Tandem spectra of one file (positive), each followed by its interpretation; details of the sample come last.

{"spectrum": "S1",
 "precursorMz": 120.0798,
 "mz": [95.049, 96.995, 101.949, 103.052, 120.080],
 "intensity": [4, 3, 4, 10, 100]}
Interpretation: Composition C8H10N+; not identified further. This scan alone may not settle the call. Eluted at 32 s.

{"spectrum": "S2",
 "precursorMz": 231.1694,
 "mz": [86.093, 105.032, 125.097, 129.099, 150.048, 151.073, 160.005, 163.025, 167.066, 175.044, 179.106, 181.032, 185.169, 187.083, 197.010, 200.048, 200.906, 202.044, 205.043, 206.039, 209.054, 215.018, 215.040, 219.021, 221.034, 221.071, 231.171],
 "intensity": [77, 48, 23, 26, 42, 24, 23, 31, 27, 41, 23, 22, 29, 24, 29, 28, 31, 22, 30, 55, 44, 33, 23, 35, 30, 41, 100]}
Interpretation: Composition C11H23N2O3+; not identified further. This scan alone may not settle the call. Some main peaks are unassigned, so the spectrum may be mixed. Eluted at 46 s.

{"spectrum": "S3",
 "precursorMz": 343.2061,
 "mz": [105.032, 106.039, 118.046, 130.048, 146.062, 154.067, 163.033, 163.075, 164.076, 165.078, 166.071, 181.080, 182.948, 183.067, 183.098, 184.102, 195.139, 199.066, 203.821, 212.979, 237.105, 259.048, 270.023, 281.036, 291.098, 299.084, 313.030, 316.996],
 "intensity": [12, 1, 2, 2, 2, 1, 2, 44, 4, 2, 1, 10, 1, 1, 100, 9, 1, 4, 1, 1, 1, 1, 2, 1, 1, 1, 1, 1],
 "ion": ["", "", "", "", "", "", "", "C10H11O2+ (loss of C6H21NaO4)", "", "", "", "", "", "", "C8H16NaO3+ (loss of C8H16O3)", "", "", "", "", "", "", "", "", "", "", "", "", ""]}
Interpretation: Tentative composition C16H32NaO6+. This scan alone may not settle the call. (p = 0.61). Eluted at 55 s.

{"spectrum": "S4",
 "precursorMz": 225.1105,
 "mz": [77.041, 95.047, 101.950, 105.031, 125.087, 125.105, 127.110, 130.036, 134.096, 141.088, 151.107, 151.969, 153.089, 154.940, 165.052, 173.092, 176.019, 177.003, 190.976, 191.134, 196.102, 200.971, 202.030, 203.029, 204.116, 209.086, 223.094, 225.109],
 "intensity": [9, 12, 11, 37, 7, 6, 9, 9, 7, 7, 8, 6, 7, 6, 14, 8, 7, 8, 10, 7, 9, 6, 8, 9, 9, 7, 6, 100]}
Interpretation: Fragments with one fitting formula: 134.096 C9H12N+. Eluted at 73 s.

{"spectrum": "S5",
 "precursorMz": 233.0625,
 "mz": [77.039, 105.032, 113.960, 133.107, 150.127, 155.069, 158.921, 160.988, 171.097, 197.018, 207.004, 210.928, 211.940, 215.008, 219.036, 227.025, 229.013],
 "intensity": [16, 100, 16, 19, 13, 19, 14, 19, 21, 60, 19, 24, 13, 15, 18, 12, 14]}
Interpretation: Fragments with one fitting formula: 77.039 C6H5+. Eluted at 85 s.

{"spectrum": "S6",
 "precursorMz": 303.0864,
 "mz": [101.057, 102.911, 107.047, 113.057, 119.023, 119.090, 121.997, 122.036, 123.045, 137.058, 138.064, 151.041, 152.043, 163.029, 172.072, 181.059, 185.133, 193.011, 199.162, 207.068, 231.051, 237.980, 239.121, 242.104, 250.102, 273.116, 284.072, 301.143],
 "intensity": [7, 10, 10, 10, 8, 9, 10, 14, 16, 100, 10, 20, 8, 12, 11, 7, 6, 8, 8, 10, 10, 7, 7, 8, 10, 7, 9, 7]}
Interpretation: Composition C16H15O6+; not identified further. This scan alone may not settle the call. Some main peaks are unassigned, so the spectrum may be mixed. Eluted at 113 s.

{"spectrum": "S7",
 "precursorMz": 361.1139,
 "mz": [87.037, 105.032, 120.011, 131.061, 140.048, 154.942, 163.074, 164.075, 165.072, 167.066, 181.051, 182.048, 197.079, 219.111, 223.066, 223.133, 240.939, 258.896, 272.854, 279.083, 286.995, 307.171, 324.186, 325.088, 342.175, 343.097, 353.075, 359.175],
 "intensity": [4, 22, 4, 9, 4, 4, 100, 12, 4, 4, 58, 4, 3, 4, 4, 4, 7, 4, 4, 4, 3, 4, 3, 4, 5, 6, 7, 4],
 "ion": ["", "", "", "", "", "", "C10H11O2+ (loss of C5H10O8)", "", "", "", "", "", "", "", "", "", "", "", "", "", "", "", "", "", "", "", "", ""]}
Interpretation: Tentative composition C15H21O10+. This scan alone may not settle the call. (p = 0.78). Eluted at 118 s.

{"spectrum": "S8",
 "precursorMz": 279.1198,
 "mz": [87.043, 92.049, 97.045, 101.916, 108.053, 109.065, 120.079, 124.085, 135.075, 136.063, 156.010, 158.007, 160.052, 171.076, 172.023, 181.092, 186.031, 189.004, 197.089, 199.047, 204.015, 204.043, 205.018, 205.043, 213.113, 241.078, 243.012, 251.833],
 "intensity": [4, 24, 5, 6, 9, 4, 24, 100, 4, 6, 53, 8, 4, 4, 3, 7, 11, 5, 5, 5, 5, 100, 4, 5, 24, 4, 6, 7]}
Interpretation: Tentative composition C13H20NaO5+. Another ion of the same compound would help confirm this. Eluted at 135 s.

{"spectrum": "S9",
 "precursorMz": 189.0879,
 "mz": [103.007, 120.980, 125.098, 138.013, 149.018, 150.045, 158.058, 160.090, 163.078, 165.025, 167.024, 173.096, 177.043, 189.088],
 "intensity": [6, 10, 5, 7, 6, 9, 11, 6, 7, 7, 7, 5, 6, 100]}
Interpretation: Composition C10H14NaO2+; not identified further. Another ion of the same compound would help confirm this. Eluted at 151 s.

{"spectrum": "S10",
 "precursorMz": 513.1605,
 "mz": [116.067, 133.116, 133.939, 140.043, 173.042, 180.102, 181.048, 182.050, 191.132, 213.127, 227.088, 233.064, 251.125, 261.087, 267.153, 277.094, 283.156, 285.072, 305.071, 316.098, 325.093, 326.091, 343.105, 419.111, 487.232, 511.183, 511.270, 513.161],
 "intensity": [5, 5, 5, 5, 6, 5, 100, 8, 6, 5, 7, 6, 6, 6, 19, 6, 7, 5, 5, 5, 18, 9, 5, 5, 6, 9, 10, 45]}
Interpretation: Tentative composition C23H29O13+. This scan alone may not settle the call. Some main peaks are unassigned, so the spectrum may be mixed. Eluted at 157 s.

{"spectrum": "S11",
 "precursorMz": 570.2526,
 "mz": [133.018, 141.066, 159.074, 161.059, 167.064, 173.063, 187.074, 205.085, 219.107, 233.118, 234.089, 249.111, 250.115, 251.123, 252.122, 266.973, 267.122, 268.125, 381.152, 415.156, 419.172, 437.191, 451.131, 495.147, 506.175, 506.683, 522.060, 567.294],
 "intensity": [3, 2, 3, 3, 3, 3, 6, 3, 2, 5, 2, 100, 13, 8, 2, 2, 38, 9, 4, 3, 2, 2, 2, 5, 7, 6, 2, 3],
 "ion": ["", "", "", "", "", "", "", "", "", "C14H17O3+", "", "C14H17O4+", "", "", "", "", "C14H19O5+", "", "", "", "", "", "", "", "", "", "", ""]}
Interpretation: [M+NH4]+ of C27H36O12; probably Lyoniside, COc1cc(C2c3c(cc(OC)c(O)c3OC)CC(CO)C2COC2OCC(O)C(O)C2O)cc(OC)c1O or a near isomer. This scan alone may not settle the call. (p = 0.70). Eluted at 162 s.
Structure candidates for C27H36O12 [M+NH4]+, most likely first: Lyoniside, COc1cc(C2c3c(cc(OC)c(O)c3OC)CC(CO)C2COC2OCC(O)C(O)C2O)cc(OC)c1O 0.28 | COc1cc(C2c3c(cc(OC)c(OC4OCC(O)C(O)C4O)c3OC)CC(CO)C2CO)cc(OC)c1O 0.11 | something else 0.61

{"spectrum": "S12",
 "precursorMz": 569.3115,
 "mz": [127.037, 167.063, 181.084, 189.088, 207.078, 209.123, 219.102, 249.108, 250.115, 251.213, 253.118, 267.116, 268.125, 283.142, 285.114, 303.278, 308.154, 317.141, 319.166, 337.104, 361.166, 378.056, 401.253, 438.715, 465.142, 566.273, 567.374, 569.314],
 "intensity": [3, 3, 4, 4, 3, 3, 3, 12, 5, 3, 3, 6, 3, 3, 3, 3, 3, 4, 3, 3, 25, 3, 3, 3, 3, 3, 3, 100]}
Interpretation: Tentative composition C24H50NaO13+. Another ion of the same compound would help confirm this. Eluted at 165 s.

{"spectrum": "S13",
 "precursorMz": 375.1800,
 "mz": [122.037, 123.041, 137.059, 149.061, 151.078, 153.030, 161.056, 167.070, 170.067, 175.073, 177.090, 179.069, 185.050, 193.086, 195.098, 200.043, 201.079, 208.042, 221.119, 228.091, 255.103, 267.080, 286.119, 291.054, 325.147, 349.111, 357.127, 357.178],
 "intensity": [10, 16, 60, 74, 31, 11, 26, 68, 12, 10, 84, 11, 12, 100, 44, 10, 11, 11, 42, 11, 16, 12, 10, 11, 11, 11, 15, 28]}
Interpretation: Composition C21H27O6+; not identified further. Eluted at 175 s.

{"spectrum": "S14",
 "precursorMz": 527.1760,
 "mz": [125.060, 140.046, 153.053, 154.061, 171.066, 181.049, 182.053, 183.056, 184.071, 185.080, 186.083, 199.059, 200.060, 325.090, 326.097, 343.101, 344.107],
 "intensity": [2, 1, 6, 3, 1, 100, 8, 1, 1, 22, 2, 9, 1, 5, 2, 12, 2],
 "ion": ["", "", "C8H9O3+", "", "", "C9H9O4+", "", "", "", "C9H13O4+", "", "C9H11O5+", "", "C15H17O8+", "", "C15H19O9+ (loss of C9H12O4)", ""]}
Interpretation: [M+H]+ of C24H30O13; a weak lead is COc1cc(C(=O)OCC2OC(Oc3cc(OC)c(OC)c(OC)c3)C(O)C(O)C2O)cc(OC)c1O or something close to it. Class: Tannins. (p = 0.53). Eluted at 188 s.
Structure candidates for C24H30O13 [M+H]+, most likely first: COc1cc(C(=O)OCC2OC(Oc3cc(OC)c(OC)c(OC)c3)C(O)C(O)C2O)cc(OC)c1O 0.12 | COc1cc(OC)c(OC2OC(COC(=O)c3cc(OC)c(O)c(OC)c3)C(O)C(O)C2O)c(OC)c1 (in silico) 0.04 | something else 0.84

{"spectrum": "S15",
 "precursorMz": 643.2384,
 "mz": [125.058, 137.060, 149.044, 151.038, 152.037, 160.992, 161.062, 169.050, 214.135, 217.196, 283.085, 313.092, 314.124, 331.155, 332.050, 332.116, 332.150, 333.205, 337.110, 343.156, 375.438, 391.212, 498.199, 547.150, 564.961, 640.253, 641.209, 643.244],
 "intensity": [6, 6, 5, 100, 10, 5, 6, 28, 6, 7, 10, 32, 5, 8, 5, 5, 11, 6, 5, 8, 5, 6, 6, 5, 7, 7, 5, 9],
 "ion": ["", "C8H9O2+", "C5H9O5+", "C8H7O3+", "", "CH5O9+", "", "C8H9O4+", "", "", "", "C14H17O8+", "", "", "", "", "", "C20H29O4+", "C13H21O10+", "", "", "C22H31O6+", "", "", "", "", "", "precursor"]}
Interpretation: Tentative composition C33H39O13+. This scan alone may not settle the call. (p = 0.80). Eluted at 203 s.

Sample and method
Organism or sample type: Homo sapiens
Instrument: maXis
Sample metadata: material: feces
Data set: Danone fermentation study
Keywords: fecal, fermentation, fermented foods
Repository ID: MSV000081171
